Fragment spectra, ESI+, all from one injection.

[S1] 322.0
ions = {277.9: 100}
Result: Reads as inorganic or metal-containing ion. Retention 7.2 min. CE 35.

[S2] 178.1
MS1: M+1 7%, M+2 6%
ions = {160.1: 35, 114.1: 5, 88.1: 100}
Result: Ion formula probably C6H12NO3S+. This scan alone may not settle the call. Retention 7.0 min. CE 35.

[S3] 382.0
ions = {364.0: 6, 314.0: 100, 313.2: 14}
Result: Reads as inorganic or metal-containing ion. Retention 6.8 min. CE 35.

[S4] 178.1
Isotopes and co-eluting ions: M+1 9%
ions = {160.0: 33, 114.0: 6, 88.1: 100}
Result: Ion formula probably C6H12NO3S+. This scan alone may not settle the call. Retention 7.1 min. CE 35.

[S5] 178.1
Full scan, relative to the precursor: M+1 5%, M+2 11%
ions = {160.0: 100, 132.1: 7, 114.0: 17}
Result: Ion formula probably C6H12NO3S+. This scan alone may not settle the call. Retention 7.1 min. CE 35.

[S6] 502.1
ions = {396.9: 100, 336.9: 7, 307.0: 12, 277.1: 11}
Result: Reads as inorganic or metal-containing ion. Retention 6.8 min. CE 35.

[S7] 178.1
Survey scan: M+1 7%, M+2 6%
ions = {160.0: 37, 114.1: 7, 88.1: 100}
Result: Ion formula probably C6H12NO3S+. This scan alone may not settle the call. Retention 6.9 min. CE 35.

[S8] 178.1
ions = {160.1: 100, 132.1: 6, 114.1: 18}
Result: Ion formula probably C6H12NO3S+. This scan alone may not settle the call. Retention 7.2 min. CE 35.

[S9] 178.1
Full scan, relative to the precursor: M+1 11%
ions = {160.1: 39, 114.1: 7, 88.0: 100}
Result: Ion formula probably C6H12NO3S+. This scan alone may not settle the call. Retention 7.1 min. CE 35.

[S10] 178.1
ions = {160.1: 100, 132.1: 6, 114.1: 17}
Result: Ion formula probably C6H12NO3S+. This scan alone may not settle the call. Retention 7.3 min. CE 35.

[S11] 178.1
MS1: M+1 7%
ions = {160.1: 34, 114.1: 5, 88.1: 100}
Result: Ion formula probably C6H12NO3S+. This scan alone may not settle the call. Retention 6.9 min. CE 35.

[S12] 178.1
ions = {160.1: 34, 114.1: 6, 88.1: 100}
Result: Ion formula probably C6H12NO3S+. This scan alone may not settle the call. Retention 7.3 min. CE 35.

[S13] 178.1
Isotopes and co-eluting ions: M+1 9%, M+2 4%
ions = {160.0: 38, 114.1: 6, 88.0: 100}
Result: Ion formula probably C6H12NO3S+. This scan alone may not settle the call. Retention 7.0 min. CE 35.

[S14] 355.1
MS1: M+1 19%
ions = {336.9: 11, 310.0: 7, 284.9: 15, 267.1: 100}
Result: Tentatively 2-amino-3-prop-2-enylsulfinylpropanoic acid, C=CC[S+]([O-])CC(N)C(=O)O (C6H11NO3S, [2M+H]+). This ion alone may not settle the call. Retention 7.0 min. CE 35.

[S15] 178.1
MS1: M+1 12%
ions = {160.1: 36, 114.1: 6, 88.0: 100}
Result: Ion formula probably C6H12NO3S+. This scan alone may not settle the call. Retention 7.1 min. CE 35.

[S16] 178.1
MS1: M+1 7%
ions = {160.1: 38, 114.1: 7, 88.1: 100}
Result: Ion formula probably C6H12NO3S+. This scan alone may not settle the call. Retention 7.0 min. CE 35.

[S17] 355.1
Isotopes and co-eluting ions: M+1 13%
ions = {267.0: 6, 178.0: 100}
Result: Tentatively 2-amino-3-prop-2-enylsulfinylpropanoic acid, C=CC[S+]([O-])CC(N)C(=O)O (C6H11NO3S, [2M+H]+). This ion alone may not settle the call. Retention 7.0 min. CE 35.

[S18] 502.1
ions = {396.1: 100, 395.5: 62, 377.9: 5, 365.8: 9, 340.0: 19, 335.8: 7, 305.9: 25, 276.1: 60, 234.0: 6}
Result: Reads as inorganic or metal-containing ion. This scan alone may not settle the call. Retention 6.7 min. CE 35.

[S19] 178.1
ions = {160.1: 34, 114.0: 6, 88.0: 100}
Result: Ion formula probably C6H12NO3S+. This scan alone may not settle the call. Retention 7.4 min. CE 35.

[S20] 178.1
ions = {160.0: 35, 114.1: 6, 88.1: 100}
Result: Ion formula probably C6H12NO3S+. This scan alone may not settle the call. Retention 7.3 min. CE 35.

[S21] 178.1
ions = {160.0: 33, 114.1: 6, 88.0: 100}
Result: Ion formula probably C6H12NO3S+. This scan alone may not settle the call. Retention 7.2 min. CE 35.

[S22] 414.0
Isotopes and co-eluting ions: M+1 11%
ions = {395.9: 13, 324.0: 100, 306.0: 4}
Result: Reads as inorganic or metal-containing ion. Retention 6.3 min. CE 35.

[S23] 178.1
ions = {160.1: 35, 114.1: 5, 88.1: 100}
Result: Ion formula probably C6H12NO3S+. This scan alone may not settle the call. Retention 7.3 min. CE 35.

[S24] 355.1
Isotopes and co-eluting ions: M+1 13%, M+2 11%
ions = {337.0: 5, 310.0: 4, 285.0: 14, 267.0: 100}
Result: Tentatively 2-amino-3-prop-2-enylsulfinylpropanoic acid, C=CC[S+]([O-])CC(N)C(=O)O (C6H11NO3S, [2M+H]+). This ion alone may not settle the call. Retention 7.1 min. CE 35.

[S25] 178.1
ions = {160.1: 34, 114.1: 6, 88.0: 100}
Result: Ion formula probably C6H12NO3S+. This scan alone may not settle the call. Retention 7.2 min. CE 35.

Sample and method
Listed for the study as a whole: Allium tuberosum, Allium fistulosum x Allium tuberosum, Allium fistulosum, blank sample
Acquired on: LTQ-FT (Thermo Fisher Scientific)
Run details: tissue: leaf; organism: Allium fistulosum; cultivar: Nissatonegi
Study: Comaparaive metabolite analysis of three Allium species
